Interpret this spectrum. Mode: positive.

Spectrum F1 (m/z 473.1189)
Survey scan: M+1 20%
81.0332 (393, C5H5O+), 184.0733 (999, C5H15NO4P+), 264.0974 (344, C12H14N3O4+), 431.0111 (351)
Likely formula C14H26N4O10P2 ([M+H]+, ion C14H27N4O10P2+). Class: Organooxygen compounds. A better scan would help confirm this. Estimated probability 0.73. Retention 796 s. CE 50.
Structure candidates for C14H26N4O10P2 [M+H]+, most likely first: C[N+](C)(C)CCOP(=O)(O)OP(=O)([O-])OCC1OC(n2ccc(N)nc2=O)CC1O (25%) | other (75%)

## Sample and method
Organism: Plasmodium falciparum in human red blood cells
Mass spectrometer: Thermo Orbitrap Exploris 240
Run details: strain: PfD7-GFP; treatment: vehicle (DMSO); health: infected; time: 12 h; material: red blood cells; chromatography: HILIC; Atlantis Premier BEH Z-HILIC (100 x 2.1mm, 1.7um)
Study: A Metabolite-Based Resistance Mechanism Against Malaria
